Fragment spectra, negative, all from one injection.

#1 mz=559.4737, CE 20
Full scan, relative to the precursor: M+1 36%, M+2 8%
125.025  100 "C6H5O3-" / 559.473  58 "precursor" / 515.478  17 / 516.488  5
517.453  4 / 473.474  3 / 492.514  3 / 450.461  3
449.484  2 / 195.868  2 / 123.058  2
What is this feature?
Ion C36H63O4-, likely [M-H]- of C36H64O4; structure open. This scan alone may not settle the call. Eluted at 5.5 min.
Possible structures for C36H64O4 [M-H]- (probability): CCCCCCCCCCCCCCCCCCCCCCCCCCCCCC(=O)c1c(O)cc(O)cc1O (in silico) 15% | other 85%

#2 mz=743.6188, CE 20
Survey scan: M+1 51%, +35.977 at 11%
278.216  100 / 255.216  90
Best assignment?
Tentative composition C47H83O6-. This scan alone may not settle the call. Much of the strong signal is not assigned to this ion. Eluted at 5.7 min.

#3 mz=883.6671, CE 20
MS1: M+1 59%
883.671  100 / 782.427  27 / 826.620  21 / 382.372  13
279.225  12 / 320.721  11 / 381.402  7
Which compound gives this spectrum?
Tentative composition C54H91O9-. This scan alone may not settle the call. Eluted at 5.9 min.

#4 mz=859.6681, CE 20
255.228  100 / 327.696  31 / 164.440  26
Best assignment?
Tentative composition C52H91O9-. This scan alone may not settle the call. Much of the strong signal is not assigned to this ion. Eluted at 6.1 min.

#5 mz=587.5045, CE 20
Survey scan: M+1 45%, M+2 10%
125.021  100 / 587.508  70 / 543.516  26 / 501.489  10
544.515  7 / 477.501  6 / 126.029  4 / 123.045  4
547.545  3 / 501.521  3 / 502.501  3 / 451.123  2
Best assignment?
Tentative composition C38H67O4-. This scan alone may not settle the call. Eluted at 6.0 min.

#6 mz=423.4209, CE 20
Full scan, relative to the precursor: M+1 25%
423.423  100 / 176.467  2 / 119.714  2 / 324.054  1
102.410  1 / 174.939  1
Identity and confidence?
Composition C28H55O2-; not identified further. This scan alone may not settle the call. Eluted at 5.8 min.

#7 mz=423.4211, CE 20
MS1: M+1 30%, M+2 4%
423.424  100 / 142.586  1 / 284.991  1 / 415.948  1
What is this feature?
Tentative composition C28H55O2-. This scan alone may not settle the call. Eluted at 5.8 min.

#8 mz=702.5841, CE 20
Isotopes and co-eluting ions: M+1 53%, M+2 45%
666.608  100 "C41H80NO5-" / 702.579  35 "precursor" / 667.596  33 / 369.341  16
667.635  14 / 412.379  13 "C25H50NO3-" / 668.610  11 / 265.224  11
424.387  8 / 323.346  8 / 413.399  8 "C26H53O3-" / 700.768  7
667.085  6 / 370.333  4 / 323.321  4 / 304.245  3
368.341  3 / 364.355  3 / 648.601  2 / 668.666  2
411.364  2
Which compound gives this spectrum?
Tentatively the lipid Cer 41:1;O4 (C41H81NO5, [M+Cl]-). This ion alone may not settle the call. Eluted at 5.4 min.

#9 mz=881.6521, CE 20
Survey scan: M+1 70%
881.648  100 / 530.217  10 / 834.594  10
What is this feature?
Tentative composition C54H89O9-. This scan alone may not settle the call. Eluted at 5.7 min.

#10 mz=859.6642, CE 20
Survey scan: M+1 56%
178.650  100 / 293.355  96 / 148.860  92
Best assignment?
Tentative composition C52H91O9-. This scan alone may not settle the call. Much of the strong signal is not assigned to this ion. Eluted at 6.2 min.

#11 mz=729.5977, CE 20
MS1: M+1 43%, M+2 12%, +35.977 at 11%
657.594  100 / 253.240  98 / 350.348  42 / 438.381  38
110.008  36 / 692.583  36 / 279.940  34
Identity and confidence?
Tentative composition C46H81O6-. This scan alone may not settle the call. Much of the strong signal is not assigned to this ion. Eluted at 5.4 min.

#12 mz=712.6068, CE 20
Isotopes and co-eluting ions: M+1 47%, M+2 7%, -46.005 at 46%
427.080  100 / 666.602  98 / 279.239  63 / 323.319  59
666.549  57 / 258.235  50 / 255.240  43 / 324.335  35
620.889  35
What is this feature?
Composition C42H82NO7-; not identified further. This scan alone may not settle the call. Much of the strong signal is not assigned to this ion. Eluted at 5.5 min.

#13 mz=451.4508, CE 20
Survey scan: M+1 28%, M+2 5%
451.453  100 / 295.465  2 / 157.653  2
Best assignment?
Tentative composition C30H59O2-. This scan alone may not settle the call. Eluted at 6.3 min.

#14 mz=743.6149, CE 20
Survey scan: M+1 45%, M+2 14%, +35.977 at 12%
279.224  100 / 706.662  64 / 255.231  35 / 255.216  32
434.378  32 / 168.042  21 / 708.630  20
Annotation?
Tentative composition C47H83O6-. This scan alone may not settle the call. Much of the strong signal is not assigned to this ion. Eluted at 5.7 min.

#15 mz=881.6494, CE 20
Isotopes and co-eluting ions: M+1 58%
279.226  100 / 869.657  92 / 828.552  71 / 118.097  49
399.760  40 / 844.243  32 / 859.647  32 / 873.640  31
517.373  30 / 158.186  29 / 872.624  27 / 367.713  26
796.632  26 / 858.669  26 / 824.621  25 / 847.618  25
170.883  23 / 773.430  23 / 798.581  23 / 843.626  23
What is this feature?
Tentative composition C54H89O9-. This scan alone may not settle the call. Eluted at 5.8 min.

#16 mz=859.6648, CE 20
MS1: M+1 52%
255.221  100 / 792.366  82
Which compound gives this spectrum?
Tentative composition C52H91O9-. This scan alone may not settle the call. Eluted at 6.2 min.

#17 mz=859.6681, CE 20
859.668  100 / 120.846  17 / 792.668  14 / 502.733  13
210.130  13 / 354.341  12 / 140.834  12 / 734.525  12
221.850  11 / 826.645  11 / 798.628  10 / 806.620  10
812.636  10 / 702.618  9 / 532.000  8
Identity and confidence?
Tentative composition C52H91O9-. This scan alone may not settle the call. Eluted at 6.1 min.

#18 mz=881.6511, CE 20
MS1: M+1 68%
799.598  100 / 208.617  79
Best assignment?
Tentative composition C54H89O9-. This scan alone may not settle the call. Much of the strong signal is not assigned to this ion. Eluted at 5.6 min.

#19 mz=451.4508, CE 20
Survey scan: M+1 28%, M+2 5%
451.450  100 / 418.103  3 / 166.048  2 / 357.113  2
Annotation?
Tentative composition C30H59O2-. This scan alone may not settle the call. Eluted at 6.3 min.

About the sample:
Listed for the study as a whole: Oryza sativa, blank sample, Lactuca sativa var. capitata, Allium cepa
MS platform: Waters Xevo G2 Q-Tof
Sample metadata: growth med: soil (promix and vermiculite); tissue: leaf, stem; organism: Lactuca sativa var. crispa; cultivar: Summer ruge
Title: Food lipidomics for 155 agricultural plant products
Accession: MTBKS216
